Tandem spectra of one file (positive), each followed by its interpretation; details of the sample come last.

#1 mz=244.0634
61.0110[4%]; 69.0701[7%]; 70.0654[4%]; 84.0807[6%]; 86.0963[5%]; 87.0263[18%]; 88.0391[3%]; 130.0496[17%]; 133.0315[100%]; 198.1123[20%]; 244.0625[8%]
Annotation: C10H14NO4S+; most likely C10H13NO4S as [M+H]+. No structure assigned. This scan alone may not settle the call. (p = 0.73). Elutes at 0.9 min.
Fragment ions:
  244.0625 C10H14NO4S+ (precursor)
  133.0315 C5H9O2S+
  130.0496 C5H8NO3+
  87.0263 C4H7S+
  84.0807 C5H10N+
  70.0654 C4H8N+
  69.0701 C5H9+
  61.0110 C2H5S+

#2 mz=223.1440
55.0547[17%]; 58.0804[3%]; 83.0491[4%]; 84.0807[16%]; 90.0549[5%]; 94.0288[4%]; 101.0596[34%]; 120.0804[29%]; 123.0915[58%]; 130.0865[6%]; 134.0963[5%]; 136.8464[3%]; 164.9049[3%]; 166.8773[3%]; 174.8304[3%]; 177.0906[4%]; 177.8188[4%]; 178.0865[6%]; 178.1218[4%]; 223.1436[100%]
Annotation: Composition C12H19N2O2+; not identified further. This scan alone may not settle the call. (p = 0.94). Elutes at 0.6 min.
Fragment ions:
  223.1436 C12H19N2O2+ (precursor)
  178.1218 C11H16NO+ (CH3NO lost)
  178.0865 C10H12NO2+ (C2H7N lost)
  177.0906 C11H13O2+ (CH6N2 lost)
  134.0963 C9H12N+ (C3H7NO2 lost)
  130.0865 C6H12NO2+ (C6H7N lost)
  123.0915 C7H11N2+
  120.0804 C8H10N+
  101.0596 C5H9O2+
  94.0288 C5H4NO+
  90.0549 C3H8NO2+
  84.0807 C5H10N+
  83.0491 C5H7O+
  55.0547 C4H7+

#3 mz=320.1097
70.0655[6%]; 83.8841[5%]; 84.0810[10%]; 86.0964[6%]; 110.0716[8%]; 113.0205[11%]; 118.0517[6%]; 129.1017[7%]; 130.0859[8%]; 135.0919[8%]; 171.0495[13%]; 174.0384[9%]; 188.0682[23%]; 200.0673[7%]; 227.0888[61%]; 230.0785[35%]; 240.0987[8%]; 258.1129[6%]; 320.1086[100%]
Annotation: C14H19NNaO6+; most likely C14H19NO6 as [M+Na]+. No structure assigned. Class: Carboxylic acids and derivatives. This scan alone may not settle the call. (p = 0.88). Elutes at 0.6 min.
Ranked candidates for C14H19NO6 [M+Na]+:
  6% O=C(O)C(Cc1ccccc1)NC1OC(CO)C(O)C1O
  6% O=C(O)C(Cc1ccccc1)NCC(=O)C(O)C(O)CO
  5% O=CC(NC(Cc1ccccc1)C(=O)O)C(O)C(O)CO (in silico)
  83% something else
Fragment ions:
  320.1086 C14H19NNaO6+ (precursor)
  240.0987 C13H15NNaO2+ (CH4O4 lost)
  230.0785 C11H13NNaO3+ (C3H6O3 lost)
  227.0888 C9H16NaO5+ (C5H3NO lost)
  200.0673 C10H11NNaO2+
  188.0682 C9H11NNaO2+
  130.0859 C6H12NO2+
  113.0205 C3H6NaO3+
  86.0964 C5H12N+
  84.0810 C5H10N+
  70.0655 C4H8N+

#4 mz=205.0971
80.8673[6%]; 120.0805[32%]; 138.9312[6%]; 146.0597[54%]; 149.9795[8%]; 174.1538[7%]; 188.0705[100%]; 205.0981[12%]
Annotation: Tentatively Tryptophan, NC(Cc1c[nH]c2ccccc12)C(=O)O (C11H12N2O2, [M+H]+). (p = 0.55). Elutes at 0.8 min.
Ranked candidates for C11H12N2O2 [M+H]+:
  55% Tryptophan, NC(Cc1c[nH]c2ccccc12)C(=O)O
  45% something else
Fragment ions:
  205.0981 C11H13N2O2+ (precursor)
  188.0705 C11H10NO2+ (NH3 lost)
  146.0597 C9H8NO+ (C2H5NO lost)
  120.0805 C8H10N+ (C3H3NO2 lost)

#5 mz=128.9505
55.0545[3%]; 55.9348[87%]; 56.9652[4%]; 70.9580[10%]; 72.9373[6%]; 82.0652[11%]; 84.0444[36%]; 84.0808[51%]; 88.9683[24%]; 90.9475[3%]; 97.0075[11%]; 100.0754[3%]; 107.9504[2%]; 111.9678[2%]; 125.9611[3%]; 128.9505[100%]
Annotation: Reads as inorganic or metal-containing ion. (p = 0.80). Elutes at 0.6 min.

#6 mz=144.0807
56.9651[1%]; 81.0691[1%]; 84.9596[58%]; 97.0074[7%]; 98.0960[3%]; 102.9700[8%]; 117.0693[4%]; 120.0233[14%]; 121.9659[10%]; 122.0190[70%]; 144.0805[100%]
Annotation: Ion formula probably C10H10N+. This spectrum alone may not be enough to confirm it. Much of the strong signal is not assigned to this ion. Elutes at 0.9 min.

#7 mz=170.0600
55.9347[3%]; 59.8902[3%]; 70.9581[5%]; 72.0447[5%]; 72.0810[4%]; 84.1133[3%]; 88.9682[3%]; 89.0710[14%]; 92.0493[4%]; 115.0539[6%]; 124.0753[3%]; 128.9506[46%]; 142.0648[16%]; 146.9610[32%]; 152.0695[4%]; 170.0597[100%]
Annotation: Composition C11H8NO+; not identified further. Elutes at 0.9 min.

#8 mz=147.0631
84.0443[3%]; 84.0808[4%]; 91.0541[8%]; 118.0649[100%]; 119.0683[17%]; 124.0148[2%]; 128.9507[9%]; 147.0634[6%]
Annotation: Composition C9H8NO+; not identified further. Class: Indoles and derivatives. What was isolated is the M+1 isotope of that ion. (p = 0.93). Elutes at 0.9 min.

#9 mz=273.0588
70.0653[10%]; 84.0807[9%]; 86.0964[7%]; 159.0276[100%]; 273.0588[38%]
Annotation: C10H10N4NaO4+; most likely C10H10N4O4 as [M+Na]+. No structure assigned. (p = 0.80). Elutes at 0.5 min.
Ranked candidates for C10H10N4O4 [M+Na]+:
  9% O=c1[nH]cnc2c1ncn2C1OC(CO)C2OC21
  3% O=c1[nH]cnc2c1ncn2C1OC(CO)=CC1O
  88% something else
Fragment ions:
  273.0588 C10H10N4NaO4+ (precursor)
  159.0276 C5H4N4NaO+
  70.0653 C4H8N+

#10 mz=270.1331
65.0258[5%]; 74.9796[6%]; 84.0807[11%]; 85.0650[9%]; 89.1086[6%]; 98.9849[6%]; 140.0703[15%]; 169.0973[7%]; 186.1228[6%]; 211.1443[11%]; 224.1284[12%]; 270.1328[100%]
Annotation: Ion formula probably C13H20NO5+. (p = 0.50). Elutes at 0.7 min.
Ranked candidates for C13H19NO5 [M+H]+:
  16% CC(C)C1C(=O)OC1C(=O)NC(CC1CC1)C(=O)O
  84% something else
Fragment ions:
  270.1328 C13H20NO5+ (precursor)
  224.1284 C12H18NO3+ (CH2O2 lost)
  140.0703 C7H10NO2+
  85.0650 C5H9O+
  84.0807 C5H10N+
  65.0258 C4H3N+•

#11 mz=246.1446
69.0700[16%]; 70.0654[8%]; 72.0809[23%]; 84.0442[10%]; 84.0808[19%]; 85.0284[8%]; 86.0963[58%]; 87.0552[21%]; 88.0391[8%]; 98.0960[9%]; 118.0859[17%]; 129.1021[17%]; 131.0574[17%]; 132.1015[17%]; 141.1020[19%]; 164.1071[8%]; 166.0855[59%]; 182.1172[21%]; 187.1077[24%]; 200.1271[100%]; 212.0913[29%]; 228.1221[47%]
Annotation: C10H20N3O4+; most likely C10H19N3O4 as [M+H]+. No structure assigned. (p = 0.98). Elutes at 0.6 min.
Fragment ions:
  187.1077 C8H15N2O3+ (C2H5NO lost)
  166.0855 C9H12NO2+ (CH8N2O2 lost)
  141.1020 C7H13N2O+
  132.1015 C6H14NO2+
  129.1021 C6H13N2O+
  118.0859 C5H12NO2+
  98.0960 C6H12N+
  88.0391 C3H6NO2+
  87.0552 C3H7N2O+
  86.0963 C5H12N+
  85.0284 C4H5O2+
  84.0808 C5H10N+
  84.0442 C4H6NO+
  72.0809 C4H10N+
  70.0654 C4H8N+
  69.0700 C5H9+

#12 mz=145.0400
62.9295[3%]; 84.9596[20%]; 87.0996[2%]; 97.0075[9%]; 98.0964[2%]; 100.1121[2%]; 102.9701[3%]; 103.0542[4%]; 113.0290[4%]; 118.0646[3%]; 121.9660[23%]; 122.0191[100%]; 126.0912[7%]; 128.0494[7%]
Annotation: No formula scored well. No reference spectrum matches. Elutes at 0.6 min.

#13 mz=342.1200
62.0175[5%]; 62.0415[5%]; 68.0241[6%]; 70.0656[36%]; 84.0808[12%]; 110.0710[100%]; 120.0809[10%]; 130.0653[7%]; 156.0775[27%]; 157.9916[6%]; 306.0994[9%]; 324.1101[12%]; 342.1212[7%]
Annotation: Mass differences fit H2O to 324.1101. Low-mass fragments fit 130.0653 C9H8N+, 120.0809 C8H10N+, 110.0710 C5H8N3+, 84.0808 C5H10N+, 70.0656 C4H8N+, 68.0241 C2H2N3+. Candidate ion formulas, none certain: C15H21ClN3O4+ (90% of fragment height). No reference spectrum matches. Elutes at 0.6 min.

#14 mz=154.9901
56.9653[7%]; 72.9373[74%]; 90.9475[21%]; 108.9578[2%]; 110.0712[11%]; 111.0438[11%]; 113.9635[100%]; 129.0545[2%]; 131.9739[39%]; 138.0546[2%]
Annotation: Reads as inorganic or metal-containing ion. (p = 0.80). Elutes at 0.7 min.

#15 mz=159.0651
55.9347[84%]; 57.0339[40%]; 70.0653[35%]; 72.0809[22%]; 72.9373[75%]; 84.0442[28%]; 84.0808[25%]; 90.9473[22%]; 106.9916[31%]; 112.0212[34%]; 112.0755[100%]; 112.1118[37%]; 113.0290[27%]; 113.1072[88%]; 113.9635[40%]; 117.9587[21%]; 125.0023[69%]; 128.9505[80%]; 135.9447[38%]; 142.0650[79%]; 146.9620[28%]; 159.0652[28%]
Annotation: Low-mass fragments fit 84.0442 C4H6NO+, 57.0339 C3H5O+. No formula scored well. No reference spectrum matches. Elutes at 0.6 min.

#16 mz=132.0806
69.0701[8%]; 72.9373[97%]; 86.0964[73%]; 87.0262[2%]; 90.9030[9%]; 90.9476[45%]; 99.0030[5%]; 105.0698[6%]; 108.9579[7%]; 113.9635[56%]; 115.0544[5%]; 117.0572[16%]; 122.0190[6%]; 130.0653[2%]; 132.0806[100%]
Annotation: Ion formula probably C9H10N+. Much of the strong signal is not assigned to this ion. Elutes at 0.9 min.

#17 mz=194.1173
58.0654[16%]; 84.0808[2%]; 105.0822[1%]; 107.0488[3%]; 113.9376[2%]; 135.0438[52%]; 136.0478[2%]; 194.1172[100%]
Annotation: [M]+ of C11H16NO2; a weak lead is (4-carboxyphenyl)methyl-trimethylazanium, C[N+](C)(C)Cc1ccc(C(=O)O)cc1 or something close to it. (p = 0.52). Elutes at 0.6 min.
Ranked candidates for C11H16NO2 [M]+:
  50% (4-carboxyphenyl)methyl-trimethylazanium, C[N+](C)(C)Cc1ccc(C(=O)O)cc1
  6% (3-carboxyphenyl)methyl-trimethylazanium, C[N+](C)(C)Cc1cccc(C(=O)O)c1
  44% something else
Fragment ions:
  194.1172 C11H16NO2+ (precursor)
  135.0438 C8H7O2+ (C3H9N lost)
  107.0488 C7H7O+ (C4H9NO lost)
  84.0808 C5H10N+
  58.0654 C3H8N+

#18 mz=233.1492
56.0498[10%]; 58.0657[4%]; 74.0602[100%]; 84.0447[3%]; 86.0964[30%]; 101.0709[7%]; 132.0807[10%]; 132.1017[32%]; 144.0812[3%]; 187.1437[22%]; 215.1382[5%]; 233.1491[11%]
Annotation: C10H21N2O4+; most likely C10H20N2O4 as [M+H]+. No structure assigned. Class: Carboxylic acids and derivatives. (p = 0.98). Elutes at 0.5 min.
Ranked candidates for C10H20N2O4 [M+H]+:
  30% Threonylleucine, CC(C)CC(NC(=O)C(N)C(C)O)C(=O)O
  10% Thr-Ile, CCC(C)C(NC(=O)C(N)C(C)O)C(=O)O
  60% something else
Fragment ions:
  233.1491 C10H21N2O4+ (precursor)
  215.1382 C10H19N2O3+ (H2O lost)
  187.1437 C9H19N2O2+ (CH2O2 lost)
  132.1017 C6H14NO2+
  132.0807 C9H10N+
  101.0709 C4H9N2O+
  86.0964 C5H12N+
  74.0602 C3H8NO+
  58.0657 C3H8N+
  56.0498 C3H6N+

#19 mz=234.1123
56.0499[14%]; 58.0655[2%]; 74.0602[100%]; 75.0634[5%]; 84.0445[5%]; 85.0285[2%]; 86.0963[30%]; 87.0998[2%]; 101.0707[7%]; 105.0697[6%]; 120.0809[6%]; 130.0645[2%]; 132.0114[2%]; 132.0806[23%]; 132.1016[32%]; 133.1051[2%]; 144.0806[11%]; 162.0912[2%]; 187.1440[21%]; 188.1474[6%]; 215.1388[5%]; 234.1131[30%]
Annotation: Ion formula probably C13H16NO3+. (p = 0.52). Elutes at 0.5 min.
Fragment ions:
  234.1131 C13H16NO3+ (precursor)
  144.0806 C10H10N+ (C3H6O3 lost)
  132.0806 C9H10N+
  120.0809 C8H10N+
  105.0697 C8H9+
  86.0963 C5H12N+
  84.0445 C4H6NO+
  74.0602 C3H8NO+
  56.0499 C3H6N+

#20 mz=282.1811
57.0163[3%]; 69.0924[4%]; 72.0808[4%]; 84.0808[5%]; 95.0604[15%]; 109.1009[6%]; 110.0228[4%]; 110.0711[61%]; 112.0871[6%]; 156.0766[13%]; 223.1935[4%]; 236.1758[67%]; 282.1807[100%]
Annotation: [M+H]+ of C14H23N3O3; probably 3-(1H-imidazol-5-yl)-2-(octanoylamino)propanoic acid, CCCCCCCC(=O)NC(Cc1cnc[nH]1)C(=O)O or a near isomer. Class: Carboxylic acids and derivatives. (p = 0.81). Elutes at 0.7 min.
Ranked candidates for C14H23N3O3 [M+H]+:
  22% 3-(1H-imidazol-5-yl)-2-(octanoylamino)propanoic acid, CCCCCCCC(=O)NC(Cc1cnc[nH]1)C(=O)O
  78% something else
Fragment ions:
  282.1807 C14H24N3O3+ (precursor)
  236.1758 C13H22N3O+ (CH2O2 lost)
  156.0766 C6H10N3O2+
  112.0871 C5H10N3+
  110.0711 C5H8N3+
  110.0228 C5H4NO2+
  109.1009 C8H13+
  95.0604 C5H7N2+
  84.0808 C5H10N+
  72.0808 C4H10N+

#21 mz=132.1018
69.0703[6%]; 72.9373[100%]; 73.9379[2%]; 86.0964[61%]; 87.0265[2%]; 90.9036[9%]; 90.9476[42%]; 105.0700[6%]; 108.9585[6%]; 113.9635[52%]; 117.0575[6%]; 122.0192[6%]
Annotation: C6H14NO2+; most likely C6H13NO2 as [M+H]+. No structure assigned. Much of the strong signal is not assigned to this ion. Elutes at 0.9 min.

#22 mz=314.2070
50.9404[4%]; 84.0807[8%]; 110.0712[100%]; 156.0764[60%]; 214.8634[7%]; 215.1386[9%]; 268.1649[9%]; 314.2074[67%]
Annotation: C15H28N3O4+; most likely C15H27N3O4 as [M+H]+. No structure assigned. This scan alone may not settle the call. (p = 0.74). Elutes at 0.7 min.
Fragment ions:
  314.2074 C15H28N3O4+ (precursor)
  268.1649 C13H22N3O3+ (C2H6O lost)
  215.1386 C10H19N2O3+ (C5H9NO lost)
  156.0764 C6H10N3O2+
  110.0712 C5H8N3+
  84.0807 C5H10N+

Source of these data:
Species: Mus musculus
Instrument: Q Exactive
Preparation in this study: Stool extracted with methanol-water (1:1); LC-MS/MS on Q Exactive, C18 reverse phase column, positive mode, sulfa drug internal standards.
Material: stool
Extract: methanol-water (1:1)
Latitude and longitude as deposited: 42.06 N, 87.67 W
Time: necropsy
Treatment: BBS (control)
Strain: C57BL/6N
Method: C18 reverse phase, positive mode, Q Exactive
Sleep: sleep deprivation
Title: ONR Primary - Stool
Repository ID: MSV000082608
